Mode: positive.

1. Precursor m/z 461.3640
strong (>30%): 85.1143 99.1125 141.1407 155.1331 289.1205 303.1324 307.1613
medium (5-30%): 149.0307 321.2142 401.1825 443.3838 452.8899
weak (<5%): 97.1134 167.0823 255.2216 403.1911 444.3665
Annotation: Tentative composition C29H49O4+. This scan alone may not settle the call. Much of the strong signal is not assigned to this ion. Retention 22.8 min.

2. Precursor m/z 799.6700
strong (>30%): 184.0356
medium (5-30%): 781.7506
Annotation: Composition C46H92N2O6P+; not identified further. This scan alone may not settle the call. Retention 22.7 min.

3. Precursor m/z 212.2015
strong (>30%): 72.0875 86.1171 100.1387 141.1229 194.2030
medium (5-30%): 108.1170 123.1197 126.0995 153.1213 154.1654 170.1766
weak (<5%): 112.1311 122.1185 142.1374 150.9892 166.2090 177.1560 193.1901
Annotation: Tentative composition C13H26NO+. This scan alone may not settle the call. Much of the strong signal is not assigned to this ion. Retention 22.8 min.

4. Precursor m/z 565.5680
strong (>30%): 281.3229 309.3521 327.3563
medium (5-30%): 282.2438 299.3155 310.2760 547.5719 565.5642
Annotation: Composition C36H73N2O2+; not identified further. This scan alone may not settle the call. Retention 22.7 min.

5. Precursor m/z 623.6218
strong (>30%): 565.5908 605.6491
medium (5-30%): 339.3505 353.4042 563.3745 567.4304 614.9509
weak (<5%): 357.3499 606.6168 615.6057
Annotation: Reads as inorganic or metal-containing ion. This scan alone may not settle the call. Retention 22.7 min.

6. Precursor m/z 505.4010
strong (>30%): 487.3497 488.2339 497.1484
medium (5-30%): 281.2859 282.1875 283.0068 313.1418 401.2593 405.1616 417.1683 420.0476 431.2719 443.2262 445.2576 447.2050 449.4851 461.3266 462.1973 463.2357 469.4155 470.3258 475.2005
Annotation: Tentative composition C30H53N2O4+. This scan alone may not settle the call. Retention 22.6 min.

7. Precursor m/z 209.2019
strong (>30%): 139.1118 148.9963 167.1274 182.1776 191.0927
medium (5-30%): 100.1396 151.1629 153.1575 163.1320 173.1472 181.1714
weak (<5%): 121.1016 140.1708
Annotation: Composition C13H25N2+; not identified further. This scan alone may not settle the call. Retention 22.8 min.

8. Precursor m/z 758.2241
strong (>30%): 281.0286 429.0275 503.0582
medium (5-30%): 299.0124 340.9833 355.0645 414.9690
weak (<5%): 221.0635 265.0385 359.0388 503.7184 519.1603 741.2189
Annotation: Reads as siloxane background ion. This scan alone may not settle the call. Retention 22.6 min.

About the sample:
Organism: Homo sapiens
Acquired on: LTQ Velos ETD
Preparation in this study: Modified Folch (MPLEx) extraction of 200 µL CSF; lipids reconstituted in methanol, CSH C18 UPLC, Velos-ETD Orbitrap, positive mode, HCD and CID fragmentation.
Method: lipidomics LC-MS/MS positive mode
Clinical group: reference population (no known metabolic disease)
Material: cerebrospinal fluid
Title: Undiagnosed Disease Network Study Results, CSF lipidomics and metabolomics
